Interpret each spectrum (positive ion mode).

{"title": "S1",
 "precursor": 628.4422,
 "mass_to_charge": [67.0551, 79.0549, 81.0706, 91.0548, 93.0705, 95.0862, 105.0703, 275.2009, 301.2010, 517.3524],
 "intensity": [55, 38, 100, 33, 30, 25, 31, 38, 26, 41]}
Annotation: Fragments with one fitting formula: 105.0703 C8H9+, 95.0862 C7H11+, 93.0705 C7H9+, 91.0548 C7H7+. Collision energy 27.5.

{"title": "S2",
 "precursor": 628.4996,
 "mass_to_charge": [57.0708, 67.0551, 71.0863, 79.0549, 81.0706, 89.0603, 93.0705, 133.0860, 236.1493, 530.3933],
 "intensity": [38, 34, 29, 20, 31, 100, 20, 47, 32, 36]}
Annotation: Best ion formula, uncertain: C32H70NO10+. Confidence 0.75. Collision energy 27.5.
Annotated peaks: 57.0708 C4H9+; 67.0551 C5H7+; 71.0863 C5H11+; 79.0549 C6H7+; 81.0706 C6H9+; 89.0603 C4H9O2+; 93.0705 C7H9+; 133.0860 C6H13O3+; 236.1493 C10H22NO5+

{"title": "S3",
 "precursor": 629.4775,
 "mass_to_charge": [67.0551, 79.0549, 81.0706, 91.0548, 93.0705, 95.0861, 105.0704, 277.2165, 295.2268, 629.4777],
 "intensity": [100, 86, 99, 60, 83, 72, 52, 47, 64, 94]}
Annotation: Best ion formula, uncertain: C39H65O6+. Collision energy 27.5.
Annotated peaks: 67.0551 C5H7+; 79.0549 C6H7+; 81.0706 C6H9+; 91.0548 C7H7+; 93.0705 C7H9+; 95.0861 C7H11+; 105.0704 C8H9+; 277.2165 C18H29O2+; 295.2268 C18H31O3+; 629.4777 C39H65O6+ (precursor)

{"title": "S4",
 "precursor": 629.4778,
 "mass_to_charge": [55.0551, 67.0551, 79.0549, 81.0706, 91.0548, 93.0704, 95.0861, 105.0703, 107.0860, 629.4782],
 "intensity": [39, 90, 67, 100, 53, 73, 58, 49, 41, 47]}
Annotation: Best ion formula, uncertain: C39H65O6+. Collision energy 27.5.
Annotated peaks: 55.0551 C4H7+; 67.0551 C5H7+; 79.0549 C6H7+; 81.0706 C6H9+; 91.0548 C7H7+; 93.0704 C7H9+; 95.0861 C7H11+; 105.0703 C8H9+; 107.0860 C8H11+; 629.4782 C39H65O6+ (precursor)

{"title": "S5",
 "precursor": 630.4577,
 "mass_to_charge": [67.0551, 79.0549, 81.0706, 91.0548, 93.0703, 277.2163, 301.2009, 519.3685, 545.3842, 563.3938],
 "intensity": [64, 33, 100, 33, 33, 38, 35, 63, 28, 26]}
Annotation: Best ion formula, uncertain: C34H64NO9+. Confidence 0.63. Collision energy 27.5.
Annotated peaks: 67.0551 C5H7+; 79.0549 C6H7+; 81.0706 C6H9+; 91.0548 C7H7+; 93.0703 C7H9+; 277.2163 C18H29O2+; 301.2009 C16H29O5+; 519.3685 C31H51O6+; 545.3842 C33H53O6+; 563.3938 C33H55O7+

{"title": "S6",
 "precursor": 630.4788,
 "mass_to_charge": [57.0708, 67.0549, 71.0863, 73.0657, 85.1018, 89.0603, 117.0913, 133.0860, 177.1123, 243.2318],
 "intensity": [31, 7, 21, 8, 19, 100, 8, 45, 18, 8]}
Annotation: Tentatively CCCCCCCCCCCOCCOCCOCCOCCOCCOCCOCCOCCOCCOCCO or a related isomer (C31H64O11, [M+NH4]+). Likely class: Organooxygen compounds. Confidence 0.59. Collision energy 27.5.
Structure candidates for C31H64O11 [M+NH4]+, most likely first: CCCCCCCCCCCOCCOCCOCCOCCOCCOCCOCCOCCOCCOCCO 0.59; something else 0.41
Annotated peaks: 57.0708 C4H9+; 67.0549 C5H7+; 71.0863 C5H11+; 73.0657 C4H9O+; 85.1018 C6H13+; 89.0603 C4H9O2+; 117.0913 C6H13O2+; 133.0860 C6H13O3+; 177.1123 C8H17O4+; 243.2318 C15H31O2+

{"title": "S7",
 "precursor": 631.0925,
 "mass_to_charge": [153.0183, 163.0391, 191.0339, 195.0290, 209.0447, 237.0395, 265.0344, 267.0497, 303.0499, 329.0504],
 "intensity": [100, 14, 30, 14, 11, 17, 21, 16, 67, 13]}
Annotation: Tentatively O=C(OC1C(Oc2c(-c3ccc(O)c(O)c3)oc3cc(O)cc(O)c3c2=O)OC(C(=O)O)C(O)C1O)c1cc(O)c(O)c(O)c1 or a related isomer (C28H22O17, [M+H]+). Likely class: Flavonoids. Confidence 0.52. Collision energy 27.5.
Structure candidates for C28H22O17 [M+H]+, most likely first: O=C(OC1C(Oc2c(-c3ccc(O)c(O)c3)oc3cc(O)cc(O)c3c2=O)OC(C(=O)O)C(O)C1O)c1cc(O)c(O)c(O)c1 0.35; something else 0.65
Annotated peaks: 153.0183 C7H5O4+; 163.0391 C9H7O3+; 191.0339 C10H7O4+; 195.0290 C9H7O5+; 209.0447 C10H9O5+; 237.0395 C11H9O6+; 265.0344 C12H9O7+; 267.0497 C12H11O7+; 303.0499 C15H11O7+; 329.0504 C13H13O10+

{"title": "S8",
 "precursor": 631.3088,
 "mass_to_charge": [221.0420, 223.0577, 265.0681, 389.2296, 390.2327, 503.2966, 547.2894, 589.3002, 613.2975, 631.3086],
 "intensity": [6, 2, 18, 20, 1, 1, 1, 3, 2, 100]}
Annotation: Best ion formula, uncertain: C32H48NaO11+. Confidence 0.75. Collision energy 27.5.
Annotated peaks: 221.0420 C9H10NaO5+; 223.0577 C9H12NaO5+; 265.0681 C11H14NaO6+; 389.2296 C21H34NaO5+; 589.3002 C30H46NaO10+; 613.2975 C32H46NaO10+; 631.3086 C32H48NaO11+ (precursor)

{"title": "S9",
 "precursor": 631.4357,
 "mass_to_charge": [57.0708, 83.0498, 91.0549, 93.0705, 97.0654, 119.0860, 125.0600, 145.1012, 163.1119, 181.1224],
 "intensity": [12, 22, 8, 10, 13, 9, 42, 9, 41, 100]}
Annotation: Candidate ion formulas, none certain: C41H59O5+, score 0.71. The first would be C41H58O5 as [M+H]+. Under C41H59O5+: assigned ions: 181.1224 C11H17O2+, 163.1119 C11H15O+, 145.1012 C11H13+, 125.0600 C7H9O2+, 119.0860 C9H11+, 97.0654 C6H9O+, 93.0705 C7H9+, 91.0549 C7H7+, 83.0498 C5H7O+, 57.0708 C4H9+. Collision energy 27.5.

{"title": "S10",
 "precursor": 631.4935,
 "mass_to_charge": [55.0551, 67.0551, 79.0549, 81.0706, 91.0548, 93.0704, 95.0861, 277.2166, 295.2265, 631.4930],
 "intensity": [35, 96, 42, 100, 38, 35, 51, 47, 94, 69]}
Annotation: Best ion formula, uncertain: C39H67O6+. Collision energy 27.5.
Annotated peaks: 55.0551 C4H7+; 67.0551 C5H7+; 79.0549 C6H7+; 81.0706 C6H9+; 91.0548 C7H7+; 93.0704 C7H9+; 95.0861 C7H11+; 277.2166 C18H29O2+; 295.2265 C18H31O3+; 631.4930 C39H67O6+ (precursor)

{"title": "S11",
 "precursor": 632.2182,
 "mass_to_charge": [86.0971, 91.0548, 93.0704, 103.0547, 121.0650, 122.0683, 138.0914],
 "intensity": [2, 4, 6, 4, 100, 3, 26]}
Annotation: Candidate ion formulas, none certain: C27H38NO16+, score 0.76. The first would be C27H34O16 as [M+NH4]+. Under C27H38NO16+: fragments: 121.0650 C8H9O+, 93.0704 C7H9+. Collision energy 27.5.

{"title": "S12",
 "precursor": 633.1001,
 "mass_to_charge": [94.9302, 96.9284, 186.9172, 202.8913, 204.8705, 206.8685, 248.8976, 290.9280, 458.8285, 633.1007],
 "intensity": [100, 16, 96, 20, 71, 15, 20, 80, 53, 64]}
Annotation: Likely inorganic or metal-containing ion. Confidence 0.65. Collision energy 27.5.

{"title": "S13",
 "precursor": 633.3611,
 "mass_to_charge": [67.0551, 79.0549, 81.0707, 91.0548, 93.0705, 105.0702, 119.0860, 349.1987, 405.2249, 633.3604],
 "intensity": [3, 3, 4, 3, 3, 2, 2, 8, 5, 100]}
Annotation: Ion C33H54NaO10+, likely [M+Na]+ of C33H54O10; structure open. Confidence 0.84. Collision energy 27.5.
Annotated peaks: 67.0551 C5H7+; 79.0549 C6H7+; 81.0707 C6H9+; 91.0548 C7H7+; 93.0705 C7H9+; 105.0702 C8H9+; 119.0860 C9H11+; 349.1987 C18H30NaO5+; 405.2249 C21H34NaO6+; 633.3604 C33H54NaO10+ (precursor)

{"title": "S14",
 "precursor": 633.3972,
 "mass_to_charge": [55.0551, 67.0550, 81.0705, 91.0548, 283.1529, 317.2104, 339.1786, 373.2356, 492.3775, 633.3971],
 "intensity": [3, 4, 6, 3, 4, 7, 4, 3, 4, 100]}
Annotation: Precursor loses C2H8NO4P to 492.3775. Fragments with one fitting formula: 91.0548 C7H7+. Collision energy 27.5.

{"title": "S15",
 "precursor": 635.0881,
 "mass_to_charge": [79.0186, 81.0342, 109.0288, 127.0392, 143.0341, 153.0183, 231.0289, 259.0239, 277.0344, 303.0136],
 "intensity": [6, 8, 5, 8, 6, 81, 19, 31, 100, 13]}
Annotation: Likely Corilagin, O=C(OC1OC2COC(=O)c3cc(O)c(O)c(O)c3-c3c(cc(O)c(O)c3O)C(=O)OC(C2O)C1O)c1cc(O)c(O)c(O)c1 or a close isomer (C27H22O18, [M+H]+). Likely class: Tannins. Confidence 0.73. Collision energy 27.5.
Annotated peaks: 79.0186 C5H3O+; 81.0342 C5H5O+; 109.0288 C6H5O2+; 127.0392 C6H7O3+; 143.0341 C6H7O4+; 153.0183 C7H5O4+; 231.0289 C12H7O5+; 259.0239 C13H7O6+; 277.0344 C13H9O7+

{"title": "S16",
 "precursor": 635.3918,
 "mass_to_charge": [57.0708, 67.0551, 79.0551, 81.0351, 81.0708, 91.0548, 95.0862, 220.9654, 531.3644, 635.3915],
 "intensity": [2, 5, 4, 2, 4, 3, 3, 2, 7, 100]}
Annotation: Best ion formula, uncertain: C37H56NaO7+. Confidence 0.68. Collision energy 27.5.
Annotated peaks: 57.0708 C4H9+; 67.0551 C5H7+; 79.0551 C6H7+; 81.0708 C6H9+; 91.0548 C7H7+; 95.0862 C7H11+; 635.3915 C37H56NaO7+ (precursor)

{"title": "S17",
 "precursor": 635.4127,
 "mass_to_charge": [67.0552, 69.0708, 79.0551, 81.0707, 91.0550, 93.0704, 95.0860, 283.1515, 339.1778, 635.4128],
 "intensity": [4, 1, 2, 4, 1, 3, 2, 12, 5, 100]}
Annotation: Fragments with one fitting formula: 95.0860 C7H11+, 93.0704 C7H9+. Collision energy 27.5.

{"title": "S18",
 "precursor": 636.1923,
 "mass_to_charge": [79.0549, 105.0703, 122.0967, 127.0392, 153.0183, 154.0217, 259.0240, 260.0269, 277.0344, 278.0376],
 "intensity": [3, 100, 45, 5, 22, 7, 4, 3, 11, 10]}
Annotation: Fragments with one fitting formula: 127.0392 C6H7O3+, 122.0967 C8H12N+, 105.0703 C8H9+. Collision energy 27.5.

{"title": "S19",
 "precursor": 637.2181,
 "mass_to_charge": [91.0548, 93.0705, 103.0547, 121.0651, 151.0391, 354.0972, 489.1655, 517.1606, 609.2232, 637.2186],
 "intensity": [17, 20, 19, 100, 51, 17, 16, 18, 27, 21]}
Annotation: Candidate ion formulas, none certain: C36H33N2O9+, score 0.24. Precursor loses CO to 609.2232. Fragments with one fitting formula: 121.0651 C8H9O+, 103.0547 C8H7+, 93.0705 C7H9+, 91.0548 C7H7+. Collision energy 27.5.

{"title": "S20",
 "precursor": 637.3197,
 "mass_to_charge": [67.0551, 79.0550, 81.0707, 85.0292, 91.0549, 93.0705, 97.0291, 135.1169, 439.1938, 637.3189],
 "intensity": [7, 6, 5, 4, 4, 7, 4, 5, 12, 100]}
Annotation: Ion C31H50NaO12+, likely [M+Na]+ of C31H50O12; structure open. Confidence 0.85. Collision energy 27.5.
Annotated peaks: 67.0551 C5H7+; 79.0550 C6H7+; 81.0707 C6H9+; 85.0292 C4H5O2+; 91.0549 C7H7+; 93.0705 C7H9+; 97.0291 C5H5O2+; 135.1169 C10H15+; 439.1938 C20H32NaO9+; 637.3189 C31H50NaO12+ (precursor)

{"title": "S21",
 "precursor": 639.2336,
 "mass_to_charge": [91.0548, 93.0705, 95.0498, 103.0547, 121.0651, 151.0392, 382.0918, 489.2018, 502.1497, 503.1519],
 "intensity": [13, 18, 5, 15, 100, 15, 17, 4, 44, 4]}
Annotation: Candidate ion formulas, none certain: C36H35N2O9+, score 0.15. Fragments with one fitting formula: 121.0651 C8H9O+, 103.0547 C8H7+, 95.0498 C6H7O+, 93.0705 C7H9+, 91.0548 C7H7+. Collision energy 27.5.

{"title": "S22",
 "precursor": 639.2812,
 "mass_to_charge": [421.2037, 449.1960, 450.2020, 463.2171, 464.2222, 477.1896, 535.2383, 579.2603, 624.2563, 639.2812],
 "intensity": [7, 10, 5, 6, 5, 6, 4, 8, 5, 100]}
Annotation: Ion C36H39N4O7+, likely [M+H]+ of C36H38N4O7; structure open. Likely class: Tetrapyrroles and derivatives. Confidence 0.79. Collision energy 27.5.
Annotated peaks: 421.2037 C27H25N4O+; 449.1960 C27H29O6+; 463.2171 C34H27N2+; 464.2222 C31H30NO3+; 477.1896 C26H27N3O6+•; 579.2603 C34H35N4O5+; 639.2812 C36H39N4O7+ (precursor)

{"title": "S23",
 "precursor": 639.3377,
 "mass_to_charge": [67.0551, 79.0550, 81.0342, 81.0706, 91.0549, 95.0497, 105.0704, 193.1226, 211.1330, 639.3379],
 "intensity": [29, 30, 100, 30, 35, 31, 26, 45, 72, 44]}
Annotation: Best ion formula, uncertain: C33H51O12+. Confidence 0.81. Collision energy 27.5.
Annotated peaks: 67.0551 C5H7+; 79.0550 C6H7+; 81.0342 C5H5O+; 81.0706 C6H9+; 91.0549 C7H7+; 95.0497 C6H7O+; 105.0704 C8H9+; 193.1226 C12H17O2+; 211.1330 C12H19O3+; 639.3379 C33H51O12+ (precursor)

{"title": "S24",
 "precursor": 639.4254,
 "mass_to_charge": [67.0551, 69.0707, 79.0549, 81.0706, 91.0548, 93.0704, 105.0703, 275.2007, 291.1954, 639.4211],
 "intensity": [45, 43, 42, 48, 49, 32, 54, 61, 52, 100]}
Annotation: Candidate ion formulas, none certain: C39H59O7+, score 0.55. The first would be C39H58O7 as [M+H]+. Under C39H59O7+: assigned ions: 291.1954 C18H27O3+, 275.2007 C18H27O2+, 105.0703 C8H9+, 93.0704 C7H9+, 91.0548 C7H7+, 81.0706 C6H9+, 79.0549 C6H7+, 69.0707 C5H9+, 67.0551 C5H7+. Collision energy 27.5.

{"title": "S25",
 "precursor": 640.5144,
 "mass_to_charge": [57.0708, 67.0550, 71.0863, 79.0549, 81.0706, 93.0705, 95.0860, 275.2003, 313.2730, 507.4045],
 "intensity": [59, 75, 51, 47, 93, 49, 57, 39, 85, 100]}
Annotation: Ion C37H70NO7+, likely [M+NH4]+ of C37H66O7; structure open. Confidence 0.74. Collision energy 27.5.
Annotated peaks: 57.0708 C4H9+; 67.0550 C5H7+; 71.0863 C5H11+; 79.0549 C6H7+; 81.0706 C6H9+; 93.0705 C7H9+; 95.0860 C7H11+; 275.2003 C18H27O2+; 507.4045 C31H55O5+

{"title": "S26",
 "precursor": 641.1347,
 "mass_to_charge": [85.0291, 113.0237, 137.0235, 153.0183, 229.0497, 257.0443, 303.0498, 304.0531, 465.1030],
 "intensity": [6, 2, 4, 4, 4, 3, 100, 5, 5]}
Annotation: Tentatively Nelumboside, O=C(O)C1OC(Oc2c(-c3ccc(O)c(O)c3)oc3cc(O)cc(O)c3c2=O)C(O)C(O)C1OC1OC(CO)C(O)C(O)C1O or a related isomer (C27H28O18, [M+H]+). Likely class: Flavonoids. Confidence 0.52. Collision energy 27.5.
Annotated peaks: 85.0291 C4H5O2+; 303.0498 C15H11O7+; 465.1030 C21H21O12+

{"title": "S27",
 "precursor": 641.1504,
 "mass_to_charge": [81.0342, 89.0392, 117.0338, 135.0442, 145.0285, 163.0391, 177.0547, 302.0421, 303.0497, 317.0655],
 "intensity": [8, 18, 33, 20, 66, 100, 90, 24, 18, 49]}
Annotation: Tentatively Quercetin-3-O-(6"-feruloyl)-.beta.-galactopyranoside, COc1cc(C=CC(=O)OCC2OC(Oc3c(-c4ccc(O)c(O)c4)oc4cc(O)cc(O)c4c3=O)C(O)C(O)C2O)ccc1O or a related isomer (C31H28O15, [M+H]+). Likely class: Flavonoids. Confidence 0.51. Collision energy 27.5.
Structure candidates for C31H28O15 [M+H]+, most likely first: Quercetin-3-O-(6"-feruloyl)-.beta.-galactopyranoside, COc1cc(C=CC(=O)OCC2OC(Oc3c(-c4ccc(O)c(O)c4)oc4cc(O)cc(O)c4c3=O)C(O)C(O)C2O)ccc1O 0.14; something else 0.86
Annotated peaks: 81.0342 C5H5O+; 89.0392 C7H5+; 117.0338 C8H5O+; 135.0442 C8H7O2+; 145.0285 C9H5O2+; 163.0391 C9H7O3+; 177.0547 C10H9O3+; 302.0421 C15H10O7+•; 303.0497 C15H11O7+; 317.0655 C16H13O7+

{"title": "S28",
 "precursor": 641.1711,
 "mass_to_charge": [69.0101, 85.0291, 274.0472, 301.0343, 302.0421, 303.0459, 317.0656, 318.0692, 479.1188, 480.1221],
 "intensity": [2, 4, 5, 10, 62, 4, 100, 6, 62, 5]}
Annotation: Ion C28H33O17+, likely [M+H]+ of C28H32O17; structure open. Likely class: Flavonoids. Confidence 0.95. Collision energy 27.5.
Structure candidates for C28H32O17 [M+H]+, most likely first: Isorhamnetin 3-gentiobioside, COc1cc(-c2oc3cc(O)cc(O)c3c(=O)c2OC2OC(COC3OC(CO)C(O)C(O)C3O)C(O)C(O)C2O)ccc1O 0.30; Isorhamnetin 3-sophoroside, COc1cc(-c2oc3cc(O)cc(O)c3c(=O)c2OC2OC(CO)C(O)C(O)C2OC2OC(CO)C(O)C(O)C2O)ccc1O 0.09; RH-Mpap, COc1cc(O)c2c(=O)c(OC3OC(CO)C(O)C(O)C3OC3OC(CO)C(O)C(O)C3O)c(-c3ccc(O)c(O)c3)oc2c1 0.03; something else 0.58
Annotated peaks: 301.0343 C15H9O7+; 302.0421 C15H10O7+•; 317.0656 C16H13O7+; 479.1188 C22H23O12+

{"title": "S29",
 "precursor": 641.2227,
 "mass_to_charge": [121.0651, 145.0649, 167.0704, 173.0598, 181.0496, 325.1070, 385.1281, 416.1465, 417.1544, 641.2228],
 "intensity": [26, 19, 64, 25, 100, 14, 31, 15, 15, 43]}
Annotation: Ion C33H37O13+, likely [M+H]+ of C33H36O13; structure open. Likely class: Furanoid lignans. Confidence 0.74. Collision energy 27.5.
Annotated peaks: 121.0651 C8H9O+; 145.0649 C10H9O+; 167.0704 C9H11O3+; 173.0598 C11H9O2+; 181.0496 C9H9O4+; 325.1070 C19H17O5+; 385.1281 C21H21O7+; 416.1465 C22H24O8+•; 417.1544 C22H25O8+; 641.2228 C33H37O13+ (precursor)

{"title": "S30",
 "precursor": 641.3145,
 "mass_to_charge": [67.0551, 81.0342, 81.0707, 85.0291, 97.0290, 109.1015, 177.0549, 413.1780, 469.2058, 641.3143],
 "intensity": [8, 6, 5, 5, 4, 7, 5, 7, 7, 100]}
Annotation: Best ion formula, uncertain: C30H50NaO13+. Confidence 0.59. Collision energy 27.5.
Annotated peaks: 67.0551 C5H7+; 81.0342 C5H5O+; 81.0707 C6H9+; 85.0291 C4H5O2+; 97.0290 C5H5O2+; 109.1015 C8H13+; 177.0549 C10H9O3+; 413.1780 C18H30NaO9+; 469.2058 C21H34NaO10+; 641.3143 C30H50NaO13+ (precursor)

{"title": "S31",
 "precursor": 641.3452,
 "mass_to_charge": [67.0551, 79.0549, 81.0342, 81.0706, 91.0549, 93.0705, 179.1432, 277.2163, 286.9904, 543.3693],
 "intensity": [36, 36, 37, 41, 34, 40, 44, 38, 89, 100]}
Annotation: Precursor loses H3PO4 to 543.3693. Fragments with one fitting formula: 91.0549 C7H7+. Collision energy 27.5.

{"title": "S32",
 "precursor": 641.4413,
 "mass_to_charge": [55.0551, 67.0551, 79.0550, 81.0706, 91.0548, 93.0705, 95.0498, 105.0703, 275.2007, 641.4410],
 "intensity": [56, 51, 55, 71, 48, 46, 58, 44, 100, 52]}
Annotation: Ion C39H61O7+, likely [M+H]+ of C39H60O7; structure open. Confidence 0.71. Collision energy 27.5.
Structure candidates for C39H60O7 [M+H]+, most likely first: CCC=CCC1C(=O)C=CC1CCCCCCCC(=O)OCC(CO)OC(=O)CCCCCCCC1C=CC(=O)C1CC=CCC (in silico) 0.13; CCC=CCC1C(=O)C=CC1CCCCCCCC(=O)OCC(O)COC(=O)CCCCCCCC1C=CC(=O)C1CC=CCC (in silico) 0.04; something else 0.83
Annotated peaks: 55.0551 C4H7+; 67.0551 C5H7+; 79.0550 C6H7+; 81.0706 C6H9+; 91.0548 C7H7+; 93.0705 C7H9+; 95.0498 C6H7O+; 105.0703 C8H9+; 275.2007 C18H27O2+; 641.4410 C39H61O7+ (precursor)

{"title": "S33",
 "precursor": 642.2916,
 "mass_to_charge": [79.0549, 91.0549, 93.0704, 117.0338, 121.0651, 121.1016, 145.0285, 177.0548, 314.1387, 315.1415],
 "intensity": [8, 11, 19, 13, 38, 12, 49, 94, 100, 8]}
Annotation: Best ion formula, uncertain: C34H44NO11+. Confidence 0.69. Collision energy 27.5.
Annotated peaks: 79.0549 C6H7+; 91.0549 C7H7+; 93.0704 C7H9+; 117.0338 C8H5O+; 121.0651 C8H9O+; 121.1016 C9H13+; 145.0285 C9H5O2+; 177.0548 C10H9O3+; 314.1387 C18H20NO4+

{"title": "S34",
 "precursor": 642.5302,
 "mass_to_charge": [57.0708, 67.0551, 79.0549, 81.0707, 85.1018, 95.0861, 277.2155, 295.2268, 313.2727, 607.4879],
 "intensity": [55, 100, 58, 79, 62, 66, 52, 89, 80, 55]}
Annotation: Fragments with one fitting formula: 95.0861 C7H11+. Collision energy 27.5.

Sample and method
Organism listed for the study: Persicaria chinensis
Instrument: Q Exactive
Study: Reference metabolome of Persicaria chinensis, several tissues, redundant spectra removed
